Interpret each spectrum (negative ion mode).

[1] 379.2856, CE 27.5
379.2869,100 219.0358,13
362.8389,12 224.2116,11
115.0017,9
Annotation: Composition C23H39O4-; not identified further.

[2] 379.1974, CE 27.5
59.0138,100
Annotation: Ion formula probably C17H31O9-.
Annotated peaks: m/z 59.0138 C2H3O2-

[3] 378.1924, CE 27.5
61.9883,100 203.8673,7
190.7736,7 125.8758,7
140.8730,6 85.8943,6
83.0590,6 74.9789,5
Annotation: Ion formula probably C20H28NO6-.

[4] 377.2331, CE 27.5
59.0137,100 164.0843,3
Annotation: C22H33O5-; most likely C22H34O5 as [M-H]-. No structure assigned.
Annotated peaks: m/z 59.0137 C2H3O2-

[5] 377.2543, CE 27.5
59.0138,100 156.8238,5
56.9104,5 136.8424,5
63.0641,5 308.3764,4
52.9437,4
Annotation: Ion formula probably C19H37O7-.
Annotated peaks: m/z 59.0138 C2H3O2-

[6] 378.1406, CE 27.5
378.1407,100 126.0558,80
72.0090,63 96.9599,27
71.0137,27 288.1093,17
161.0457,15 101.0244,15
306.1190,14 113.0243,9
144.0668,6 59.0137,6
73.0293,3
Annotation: Ion formula probably C15H24NO10-.
Annotated peaks: m/z 59.0137 C2H3O2- | m/z 71.0137 C3H3O2- | m/z 72.0090 C2H2NO2- | m/z 101.0244 C4H5O3- | m/z 113.0243 C5H5O3- | m/z 126.0558 C6H8NO2- | m/z 144.0668 C6H10NO3- | m/z 161.0457 C6H9O5- | m/z 288.1093 C12H18NO7- (loss of C3H6O3) | m/z 306.1190 C12H20NO8- (loss of C3H4O2) | m/z 378.1407 precursor

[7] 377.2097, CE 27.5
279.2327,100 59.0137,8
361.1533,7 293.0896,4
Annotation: Losses from the precursor: H3PO4 to 279.2327. Candidate ion formulas, none certain: C18H34O6P- (score 0.60, explains 57%). The first would be C18H35O6P as [M-H]-. Assuming C18H34O6P-: fragment formulas: 279.2327 C18H31O2-, 59.0137 C2H3O2-. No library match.

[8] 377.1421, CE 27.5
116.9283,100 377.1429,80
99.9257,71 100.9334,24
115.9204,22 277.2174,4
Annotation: Likely iron adduct ion: FeC16H32NO3Cl-.

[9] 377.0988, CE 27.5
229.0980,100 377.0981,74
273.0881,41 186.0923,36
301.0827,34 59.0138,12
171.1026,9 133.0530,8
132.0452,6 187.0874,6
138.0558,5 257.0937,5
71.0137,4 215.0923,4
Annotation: Candidate ion formulas, none certain: C17H17N2O8- (score 0.64, explains 94%). The first would be C17H18N2O8 as [M-H]-. Assuming C17H17N2O8-: fragment formulas: 301.0827 C15H13N2O5-, 273.0881 C14H13N2O4-, 257.0937 C14H13N2O3-, 229.0980 C13H13N2O2-, 187.0874 C11H11N2O-, 186.0923 C12H12NO-, 138.0558 C7H8NO2-, 132.0452 C8H6NO-, 71.0137 C3H3O2-, 59.0138 C2H3O2-. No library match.

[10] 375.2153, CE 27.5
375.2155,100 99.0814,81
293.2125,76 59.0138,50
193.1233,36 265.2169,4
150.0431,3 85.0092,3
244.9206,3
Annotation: Fragments with one fitting formula: 99.0814 C6H11O-, 59.0138 C2H3O2-. No formula scored well. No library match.

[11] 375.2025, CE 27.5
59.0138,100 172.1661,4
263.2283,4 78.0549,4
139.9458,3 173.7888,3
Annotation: Ion formula probably C18H31O8-.
Annotated peaks: m/z 59.0138 C2H3O2-

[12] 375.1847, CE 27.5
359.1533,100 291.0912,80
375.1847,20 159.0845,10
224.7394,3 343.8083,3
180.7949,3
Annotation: Candidate ion formulas, none certain: C21H28ClN2O2- (score 0.70, explains 57%); C20H28N2O3P- (score 0.26, explains 57%). The first would be C21H29ClN2O2 as [M-H]-. Assuming C21H28ClN2O2-: fragments: 359.1533 C20H24ClN2O2-, 291.0912 C15H16ClN2O2-. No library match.

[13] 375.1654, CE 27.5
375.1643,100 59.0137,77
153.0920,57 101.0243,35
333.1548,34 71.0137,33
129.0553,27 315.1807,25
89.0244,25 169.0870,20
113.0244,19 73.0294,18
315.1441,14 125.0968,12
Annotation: Losses from the precursor: C2H2O to 333.1548, C2H4O2 to 315.1441. Fragments with one fitting formula: 113.0244 C5H5O3-, 101.0243 C4H5O3-, 89.0244 C3H5O3-, 73.0294 C3H5O2-, 71.0137 C3H3O2-, 59.0137 C2H3O2-. Commonly read as 113.0244 (hexuronic acid or hexose fragment), 89.0244 (lactate), though other structures fit. No formula scored well. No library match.

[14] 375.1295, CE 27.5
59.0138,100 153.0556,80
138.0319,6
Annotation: Likely vanilloloside, COc1cc(CO)ccc1OC1OC(CO)C(O)C(O)C1O or a close isomer (C14H20O8, [M+CH3COO]-). Likely class: Organooxygen compounds.
Annotated peaks: m/z 59.0138 C2H3O2- | m/z 153.0556 C8H9O3-
Ranked candidates for C14H20O8 [M+CH3COO]-: vanilloloside, COc1cc(CO)ccc1OC1OC(CO)C(O)C(O)C1O 0.87 | other 0.13

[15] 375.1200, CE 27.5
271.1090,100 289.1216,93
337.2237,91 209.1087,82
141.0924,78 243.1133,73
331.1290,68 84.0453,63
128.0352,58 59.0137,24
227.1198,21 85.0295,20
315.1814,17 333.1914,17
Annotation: Ion formula probably C18H19N2O7-.
Annotated peaks: m/z 59.0137 C2H3O2- | m/z 84.0453 C4H6NO- | m/z 85.0295 C4H5O2- | m/z 128.0352 C5H6NO3- | m/z 141.0924 C8H13O2- | m/z 209.1087 C14H13N2- | m/z 227.1198 C14H15N2O- | m/z 271.1090 C15H15N2O3-
Ranked candidates for C18H20N2O7 [M-H]-: CC(=O)OC(C(=O)O)C1OCCN(c2ccc3c(c2)N(C)C(=O)CC3)C1=O 0.08 | CNc1ccc(C(=O)C(C=C(C)C=CC(=O)NO)(OC(C)=O)C(=O)O)cc1 (in silico) 0.04 | other 0.88

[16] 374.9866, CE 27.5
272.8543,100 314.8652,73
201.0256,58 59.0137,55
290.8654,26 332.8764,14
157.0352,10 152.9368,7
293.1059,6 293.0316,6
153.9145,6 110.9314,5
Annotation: Reads as inorganic or metal-containing ion.

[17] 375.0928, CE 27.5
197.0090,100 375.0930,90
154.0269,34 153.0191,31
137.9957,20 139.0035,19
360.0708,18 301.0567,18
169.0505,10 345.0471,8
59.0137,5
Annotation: Ion formula probably C15H19O11-.
Annotated peaks: m/z 59.0137 C2H3O2- | m/z 153.0191 C7H5O4- | m/z 154.0269 C7H6O4-• | m/z 169.0505 C8H9O4- | m/z 197.0090 C8H5O6- | m/z 301.0567 C12H13O9- (loss of C3H6O2) | m/z 345.0471 C13H13O11- (loss of C2H6) | m/z 360.0708 C14H16O11-• | m/z 375.0930 precursor

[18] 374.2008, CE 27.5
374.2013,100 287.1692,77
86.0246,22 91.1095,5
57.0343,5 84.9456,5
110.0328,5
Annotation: Ion formula probably C18H32NO5S-.
Annotated peaks: m/z 57.0343 C3H5O- | m/z 86.0246 C3H4NO2- | m/z 287.1692 C15H27O3S- (loss of C3H5NO2) | m/z 374.2013 precursor

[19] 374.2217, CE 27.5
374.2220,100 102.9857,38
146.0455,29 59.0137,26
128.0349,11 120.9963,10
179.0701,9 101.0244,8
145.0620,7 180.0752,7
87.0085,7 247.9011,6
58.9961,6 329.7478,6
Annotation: Fragments with one fitting formula: 145.0620 C5H9N2O3-, 101.0244 C4H5O3-, 87.0085 C3H3O3-, 59.0137 C2H3O2-. No formula scored well. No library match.

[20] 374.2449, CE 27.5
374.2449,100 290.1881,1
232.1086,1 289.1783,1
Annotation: C21H32N3O3-; most likely C21H33N3O3 as [M-H]-. No structure assigned.
Annotated peaks: m/z 232.1086 C12H14N3O2- | m/z 290.1881 C16H24N3O2- (loss of C5H8O) | m/z 374.2449 precursor
Ranked candidates for C21H33N3O3 [M-H]-: CC(C)(C)C(=O)Nc1cc(NC(=O)C(C)(C)C)cc(NC(=O)C(C)(C)C)c1 0.46 | CC(C)(C)C(=O)Nc1ccc(NC(=O)C(C)(C)C)c(NC(=O)C(C)(C)C)c1 0.07 | N-[3,5-bis(2-methylbutanoylamino)phenyl]-2-methylbutanamide, CCC(C)C(=O)Nc1cc(NC(=O)C(C)CC)cc(NC(=O)C(C)CC)c1 0.05 | other 0.42

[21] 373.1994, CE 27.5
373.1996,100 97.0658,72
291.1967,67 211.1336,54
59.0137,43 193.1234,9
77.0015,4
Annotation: Fragments with one fitting formula: 97.0658 C6H9O-, 59.0137 C2H3O2-. No formula scored well. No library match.

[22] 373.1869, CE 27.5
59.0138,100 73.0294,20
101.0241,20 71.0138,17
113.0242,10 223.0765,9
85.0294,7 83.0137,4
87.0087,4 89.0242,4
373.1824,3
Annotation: Tentatively CCC=CCC1C(CC(=O)O)CCC1OC1OC(CO)C(O)C(O)C1O or a related isomer (C18H30O8, [M-H]-).
Annotated peaks: m/z 59.0138 C2H3O2- | m/z 71.0138 C3H3O2- | m/z 73.0294 C3H5O2- | m/z 85.0294 C4H5O2- | m/z 101.0241 C4H5O3- | m/z 113.0242 C5H5O3-
Ranked candidates for C18H30O8 [M-H]-: CCC=CCC1C(CC(=O)O)CCC1OC1OC(CO)C(O)C(O)C1O 0.13 | CCC=CCC1CCC(OC2OC(CO)C(O)C(O)C2O)C1CC(=O)O 0.05 | other 0.82

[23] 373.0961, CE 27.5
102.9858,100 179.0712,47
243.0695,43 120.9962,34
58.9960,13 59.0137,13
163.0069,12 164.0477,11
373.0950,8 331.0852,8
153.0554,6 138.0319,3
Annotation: Candidate ion formulas, none certain: C16H21O8S- (score 0.51, explains 92%). The first would be C16H22O8S as [M-H]-. Assuming C16H21O8S-: fragment formulas: 331.0852 C14H19O7S-, 243.0695 C11H15O4S-, 179.0712 C10H11O3-, 163.0069 C5H7O4S-, 153.0554 C8H9O3-, 120.9962 C3H5O3S-, 102.9858 C3H3O2S-, 59.0137 C2H3O2-, 58.9960 C2H3S-. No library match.

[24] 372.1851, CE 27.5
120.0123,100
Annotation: C18H30NO5S-; most likely C18H31NO5S as [M-H]-. No structure assigned.
Annotated peaks: m/z 120.0123 C3H6NO2S-

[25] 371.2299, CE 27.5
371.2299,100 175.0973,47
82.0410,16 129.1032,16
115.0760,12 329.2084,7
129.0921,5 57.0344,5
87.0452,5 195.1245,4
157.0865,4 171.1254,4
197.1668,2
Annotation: Candidate ion formulas, none certain: C17H31N4O5- (score 0.70, explains 84%). Assuming C17H31N4O5-: assigned ions: 329.2084 C16H29N2O5-, 175.0973 C8H15O4-, 171.1254 C7H15N4O-, 157.0865 C8H13O3-, 129.1032 C6H13N2O-, 129.0921 C7H13O2-, 115.0760 C6H11O2-, 87.0452 C4H7O2-, 82.0410 C3H4N3-, 57.0344 C3H5O-. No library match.

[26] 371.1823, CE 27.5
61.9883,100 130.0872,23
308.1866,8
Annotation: Ion formula probably C17H27N2O7-.
Annotated peaks: m/z 130.0872 C6H12NO2-

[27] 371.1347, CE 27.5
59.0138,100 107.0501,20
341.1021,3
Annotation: Ion formula probably C17H23O9-.
Annotated peaks: m/z 59.0138 C2H3O2- | m/z 107.0501 C7H7O-

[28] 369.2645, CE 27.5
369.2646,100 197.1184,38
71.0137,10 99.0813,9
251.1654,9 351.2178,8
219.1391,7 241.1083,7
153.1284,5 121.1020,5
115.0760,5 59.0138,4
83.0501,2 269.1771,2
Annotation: C21H37O5-; most likely C21H38O5 as [M-H]-. No structure assigned.
Annotated peaks: m/z 59.0138 C2H3O2- | m/z 71.0137 C3H3O2- | m/z 83.0501 C5H7O- | m/z 99.0813 C6H11O- | m/z 115.0760 C6H11O2- | m/z 121.1020 C9H13- | m/z 153.1284 C10H17O- | m/z 197.1184 C11H17O3- | m/z 241.1083 C12H17O5- | m/z 251.1654 C15H23O3- | m/z 269.1771 C15H25O4- | m/z 369.2646 precursor

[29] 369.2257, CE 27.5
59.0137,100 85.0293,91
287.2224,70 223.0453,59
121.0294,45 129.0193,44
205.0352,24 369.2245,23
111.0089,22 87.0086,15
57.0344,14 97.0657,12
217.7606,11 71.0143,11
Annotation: Fragments with one fitting formula: 111.0089 C5H3O3-, 97.0657 C6H9O-, 87.0086 C3H3O3-, 85.0293 C4H5O2-, 71.0143 C3H3O2-, 59.0137 C2H3O2-, 57.0344 C3H5O-. No formula scored well. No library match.

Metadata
Organism listed for the study: Selaginella moellendorffii
MS platform: Q Exactive
Title: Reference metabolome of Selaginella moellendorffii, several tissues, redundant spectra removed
